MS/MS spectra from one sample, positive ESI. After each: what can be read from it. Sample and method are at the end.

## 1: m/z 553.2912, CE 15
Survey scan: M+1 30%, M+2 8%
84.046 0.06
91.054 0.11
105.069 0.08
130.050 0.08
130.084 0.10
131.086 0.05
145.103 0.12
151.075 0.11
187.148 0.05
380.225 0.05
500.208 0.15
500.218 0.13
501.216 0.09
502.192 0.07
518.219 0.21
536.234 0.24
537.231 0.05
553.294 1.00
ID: By mass alone: 131.086 C10H11+, 91.054 C7H7+. Formula: undetermined. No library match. RT 413 s.

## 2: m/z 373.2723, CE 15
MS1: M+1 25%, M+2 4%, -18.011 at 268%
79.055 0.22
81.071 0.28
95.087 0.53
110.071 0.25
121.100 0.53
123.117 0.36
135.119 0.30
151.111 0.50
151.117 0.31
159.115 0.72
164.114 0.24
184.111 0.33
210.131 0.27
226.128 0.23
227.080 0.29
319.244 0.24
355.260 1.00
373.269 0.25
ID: Ion formula probably C24H37O3+. This scan alone may not settle the call. Much of the strong signal is not assigned to this ion. RT 401 s.

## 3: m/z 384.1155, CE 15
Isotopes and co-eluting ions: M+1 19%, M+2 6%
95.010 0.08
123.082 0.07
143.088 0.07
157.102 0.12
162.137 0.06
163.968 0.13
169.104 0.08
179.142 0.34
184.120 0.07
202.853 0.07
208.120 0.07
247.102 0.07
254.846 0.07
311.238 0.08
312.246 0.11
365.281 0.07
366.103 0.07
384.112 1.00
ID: Precursor loses H2O to 366.103. By mass alone: 157.102 C12H13+, 123.082 C8H11O+. Formula: undetermined. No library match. RT 460 s.

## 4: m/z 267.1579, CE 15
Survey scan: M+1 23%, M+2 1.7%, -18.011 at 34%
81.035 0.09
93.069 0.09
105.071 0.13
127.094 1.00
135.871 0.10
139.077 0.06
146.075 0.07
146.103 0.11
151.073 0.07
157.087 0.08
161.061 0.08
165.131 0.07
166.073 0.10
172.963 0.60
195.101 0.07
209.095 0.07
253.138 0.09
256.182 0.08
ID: Formula: undetermined. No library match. RT 469 s.

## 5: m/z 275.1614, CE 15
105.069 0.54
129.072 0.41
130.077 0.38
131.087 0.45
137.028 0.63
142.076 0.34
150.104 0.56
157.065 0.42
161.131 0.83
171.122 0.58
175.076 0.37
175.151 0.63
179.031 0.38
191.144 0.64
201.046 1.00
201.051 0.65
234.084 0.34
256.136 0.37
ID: Formula: undetermined. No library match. The spectrum may be mixed. RT 452 s.

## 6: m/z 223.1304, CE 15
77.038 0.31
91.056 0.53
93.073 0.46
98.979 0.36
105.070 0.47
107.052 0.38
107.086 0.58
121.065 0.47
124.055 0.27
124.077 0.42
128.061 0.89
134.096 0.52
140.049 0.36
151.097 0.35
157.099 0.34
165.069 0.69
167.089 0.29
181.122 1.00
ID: Formula: undetermined. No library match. The spectrum may be mixed. RT 397 s.

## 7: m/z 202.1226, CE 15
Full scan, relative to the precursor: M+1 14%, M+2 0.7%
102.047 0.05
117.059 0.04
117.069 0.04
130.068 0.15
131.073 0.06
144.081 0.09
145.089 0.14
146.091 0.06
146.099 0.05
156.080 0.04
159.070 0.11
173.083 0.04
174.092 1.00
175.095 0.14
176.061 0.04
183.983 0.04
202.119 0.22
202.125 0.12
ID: C13H16NO+; most likely C13H15NO as [M+H]+. No structure assigned. Confidence 0.87. RT 438 s.
Peak assignments: 202.125: C13H16NO+ precursor; 174.092: C11H12NO+; 144.081: C10H10N+; 117.069: C9H9+
Possible structures for C13H15NO [M+H]+ (probability): 50% 6-ethoxy-2,4-dimethylquinoline, CCOc1ccc2nc(C)cc(C)c2c1; 50% something else

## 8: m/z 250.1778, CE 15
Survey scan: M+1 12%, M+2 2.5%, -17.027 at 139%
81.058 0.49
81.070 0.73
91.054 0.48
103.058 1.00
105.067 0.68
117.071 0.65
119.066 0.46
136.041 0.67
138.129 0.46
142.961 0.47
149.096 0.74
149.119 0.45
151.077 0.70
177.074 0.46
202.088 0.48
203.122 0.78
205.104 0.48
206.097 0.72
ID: By mass alone: 138.129 C9H16N+, 81.070 C6H9+. Formula: undetermined. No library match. RT 436 s.

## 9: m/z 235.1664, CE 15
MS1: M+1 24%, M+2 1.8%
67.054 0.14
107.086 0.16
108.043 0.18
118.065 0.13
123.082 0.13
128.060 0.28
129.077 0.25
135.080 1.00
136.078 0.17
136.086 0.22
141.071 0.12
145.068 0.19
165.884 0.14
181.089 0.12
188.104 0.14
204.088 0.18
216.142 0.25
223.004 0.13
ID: By mass alone: 67.054 C5H7+. Formula: undetermined. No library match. RT 450 s.

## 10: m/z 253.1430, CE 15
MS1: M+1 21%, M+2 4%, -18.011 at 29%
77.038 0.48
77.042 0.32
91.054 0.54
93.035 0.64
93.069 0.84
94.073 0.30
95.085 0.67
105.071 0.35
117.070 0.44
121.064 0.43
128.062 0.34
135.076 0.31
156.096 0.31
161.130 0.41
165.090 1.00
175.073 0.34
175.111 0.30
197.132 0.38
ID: Ion formula probably C14H21O4+. Confidence 0.84. RT 442 s.
Peak assignments: 175.111: C12H15O+; 165.090: C10H13O2+; 121.064: C8H9O+; 117.070: C9H9+; 105.071: C8H9+; 95.085: C7H11+; 93.069: C7H9+; 93.035: C6H5O+; 91.054: C7H7+; 77.038: C6H5+
Possible structures for C14H20O4 [M+H]+ (probability): 10% Talaperoxide d, CC1(C)CCC(=O)C2(C)OOC3CC12CCC3=O; 90% something else

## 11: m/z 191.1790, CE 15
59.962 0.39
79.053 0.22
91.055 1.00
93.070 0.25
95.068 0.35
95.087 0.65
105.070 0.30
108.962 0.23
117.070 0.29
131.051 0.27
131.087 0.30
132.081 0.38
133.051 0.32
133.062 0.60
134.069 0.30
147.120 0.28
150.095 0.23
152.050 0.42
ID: Ion formula probably C14H23+. Much of the strong signal is not assigned to this ion. The spectrum may be mixed. RT 427 s.

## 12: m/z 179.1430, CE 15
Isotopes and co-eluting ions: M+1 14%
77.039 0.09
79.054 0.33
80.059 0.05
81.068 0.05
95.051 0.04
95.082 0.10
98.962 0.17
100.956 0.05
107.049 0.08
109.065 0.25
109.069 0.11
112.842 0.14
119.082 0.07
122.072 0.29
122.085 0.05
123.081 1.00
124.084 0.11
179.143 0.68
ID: C12H19O+; most likely C12H18O as [M+H]+. No structure assigned. Confidence 0.72. RT 459 s.
Peak assignments: 179.143: C12H19O+ precursor; 123.081: C8H11O+; 109.065: C7H9O+; 107.049: C7H7O+; 79.054: C6H7+; 77.039: C6H5+
Possible structures for C12H18O [M+H]+ (probability): 6% 3-(4-methylpent-3-enyl)cyclohex-2-en-1-one, CC(C)=CCCC1=CC(=O)CCC1; 4% 7-Isopropyl-5-methylbicyclo[2.2.2]oct-5-en-2-one, CC1=CC2C(=O)CC1CC2C(C)C; 4% 3-methyl-2-pent-3-enylcyclohex-2-en-1-one, CC=CCCC1=C(C)CCCC1=O; 86% something else

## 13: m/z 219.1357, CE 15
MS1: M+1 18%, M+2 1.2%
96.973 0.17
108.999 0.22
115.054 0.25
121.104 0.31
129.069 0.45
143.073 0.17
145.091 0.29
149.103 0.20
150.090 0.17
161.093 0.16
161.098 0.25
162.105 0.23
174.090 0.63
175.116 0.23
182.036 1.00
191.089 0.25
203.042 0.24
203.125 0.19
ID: Formula: undetermined. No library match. RT 421 s.

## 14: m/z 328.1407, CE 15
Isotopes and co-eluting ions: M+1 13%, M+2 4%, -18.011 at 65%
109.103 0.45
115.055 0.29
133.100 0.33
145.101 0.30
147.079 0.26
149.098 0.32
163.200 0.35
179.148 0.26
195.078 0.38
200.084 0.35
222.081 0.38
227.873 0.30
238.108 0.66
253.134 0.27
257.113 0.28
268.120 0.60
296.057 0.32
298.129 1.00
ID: Precursor loses CH2O to 298.129, C2H4O2 to 268.120. Formula: undetermined. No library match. RT 426 s.

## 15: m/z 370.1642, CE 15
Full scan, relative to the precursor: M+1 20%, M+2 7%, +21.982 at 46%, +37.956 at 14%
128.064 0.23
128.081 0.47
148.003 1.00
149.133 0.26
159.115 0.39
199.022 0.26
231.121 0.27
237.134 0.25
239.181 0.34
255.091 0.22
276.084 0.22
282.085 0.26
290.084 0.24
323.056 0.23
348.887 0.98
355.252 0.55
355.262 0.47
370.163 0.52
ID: By mass alone: 149.133 C11H17+. Formula: undetermined. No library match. RT 448 s.

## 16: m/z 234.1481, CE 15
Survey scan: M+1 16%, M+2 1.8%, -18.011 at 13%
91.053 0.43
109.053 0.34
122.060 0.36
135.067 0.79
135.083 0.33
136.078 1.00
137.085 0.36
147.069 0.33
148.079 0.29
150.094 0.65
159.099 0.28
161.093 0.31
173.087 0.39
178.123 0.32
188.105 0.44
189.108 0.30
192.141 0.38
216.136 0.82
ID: Ion formula probably C14H20NO2+. This scan alone may not settle the call. Much of the strong signal is not assigned to this ion. RT 455 s.

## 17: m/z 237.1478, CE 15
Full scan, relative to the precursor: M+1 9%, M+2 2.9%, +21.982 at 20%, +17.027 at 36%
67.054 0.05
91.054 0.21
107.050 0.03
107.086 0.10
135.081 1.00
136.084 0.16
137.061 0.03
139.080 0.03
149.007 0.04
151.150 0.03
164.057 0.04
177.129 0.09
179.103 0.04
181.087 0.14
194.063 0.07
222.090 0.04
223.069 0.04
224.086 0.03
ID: Ion formula probably C14H21O3+. Confidence 0.81. RT 443 s.
Peak assignments: 181.087: C10H13O3+; 177.129: C12H17O+; 135.081: C9H11O+; 107.086: C8H11+; 91.054: C7H7+; 67.054: C5H7+

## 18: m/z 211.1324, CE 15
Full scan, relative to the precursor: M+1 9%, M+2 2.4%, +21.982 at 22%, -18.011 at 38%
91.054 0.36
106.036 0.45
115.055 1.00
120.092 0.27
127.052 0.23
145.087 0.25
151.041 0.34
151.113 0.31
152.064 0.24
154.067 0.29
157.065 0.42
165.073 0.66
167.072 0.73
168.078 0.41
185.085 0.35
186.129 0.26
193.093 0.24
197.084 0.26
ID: Formula: undetermined. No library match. RT 431 s.

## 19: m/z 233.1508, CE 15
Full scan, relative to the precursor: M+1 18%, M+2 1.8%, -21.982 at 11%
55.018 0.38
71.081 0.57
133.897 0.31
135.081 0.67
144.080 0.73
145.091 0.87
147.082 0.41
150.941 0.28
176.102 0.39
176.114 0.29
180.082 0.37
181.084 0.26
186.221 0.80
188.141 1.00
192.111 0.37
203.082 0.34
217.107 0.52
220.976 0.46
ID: By mass alone: 55.018 C3H3O+. Formula: undetermined. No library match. RT 467 s.

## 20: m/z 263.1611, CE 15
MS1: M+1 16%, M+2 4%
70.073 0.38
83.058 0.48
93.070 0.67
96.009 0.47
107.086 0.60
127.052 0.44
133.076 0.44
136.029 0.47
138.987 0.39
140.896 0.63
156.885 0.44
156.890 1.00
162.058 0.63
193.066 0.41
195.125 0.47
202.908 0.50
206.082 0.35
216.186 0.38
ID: By mass alone: 107.086 C8H11+, 93.070 C7H9+. Formula: undetermined. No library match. RT 456 s.

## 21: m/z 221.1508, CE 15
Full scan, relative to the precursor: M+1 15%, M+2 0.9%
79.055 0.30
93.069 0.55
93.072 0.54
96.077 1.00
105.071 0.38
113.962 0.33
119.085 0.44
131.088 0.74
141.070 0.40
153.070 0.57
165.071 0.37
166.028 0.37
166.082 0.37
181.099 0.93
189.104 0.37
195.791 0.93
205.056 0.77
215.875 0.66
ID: Formula: undetermined. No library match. RT 404 s.

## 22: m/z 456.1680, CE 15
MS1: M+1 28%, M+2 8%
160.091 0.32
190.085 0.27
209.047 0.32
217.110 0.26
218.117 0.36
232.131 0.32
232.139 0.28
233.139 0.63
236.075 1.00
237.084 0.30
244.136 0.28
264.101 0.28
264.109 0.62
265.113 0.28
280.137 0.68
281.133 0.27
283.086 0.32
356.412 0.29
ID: Precursor loses C6H8O6 to 280.137. Formula candidates: C21H30NO8S+ (91% of fragment height). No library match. RT 422 s.

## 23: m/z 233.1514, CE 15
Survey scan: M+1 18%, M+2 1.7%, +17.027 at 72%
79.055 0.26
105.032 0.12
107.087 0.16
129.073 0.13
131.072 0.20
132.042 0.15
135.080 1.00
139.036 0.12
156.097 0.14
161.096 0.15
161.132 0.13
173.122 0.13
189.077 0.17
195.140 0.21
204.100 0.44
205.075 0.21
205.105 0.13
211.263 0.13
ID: By mass alone: 107.087 C8H11+, 79.055 C6H7+. Formula: undetermined. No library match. RT 435 s.

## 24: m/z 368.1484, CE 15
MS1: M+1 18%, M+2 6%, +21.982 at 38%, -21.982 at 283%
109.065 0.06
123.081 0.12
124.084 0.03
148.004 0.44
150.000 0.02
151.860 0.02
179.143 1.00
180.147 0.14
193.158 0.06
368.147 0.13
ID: C16H27NNaO5S+; most likely C16H27NO5S as [M+Na]+. No structure assigned. Another ion of the same compound would help confirm this. Confidence 0.80. RT 459 s.
Peak assignments: 368.147: C16H27NNaO5S+ precursor; 179.143: C12H19O+; 123.081: C8H11O+; 109.065: C7H9O+

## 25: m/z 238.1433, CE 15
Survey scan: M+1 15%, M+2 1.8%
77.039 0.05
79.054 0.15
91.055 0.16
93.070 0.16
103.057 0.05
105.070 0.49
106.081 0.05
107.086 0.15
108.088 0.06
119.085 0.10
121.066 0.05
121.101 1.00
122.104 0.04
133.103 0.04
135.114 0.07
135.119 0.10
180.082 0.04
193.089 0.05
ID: Ion formula probably C13H20NO3+. Confidence 0.83. RT 403 s.
Peak assignments: 121.101: C9H13+; 119.085: C9H11+; 107.086: C8H11+; 105.070: C8H9+; 93.070: C7H9+; 91.055: C7H7+; 79.054: C6H7+; 77.039: C6H5+

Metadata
Acquired on: Waters SYNAPT G2-S
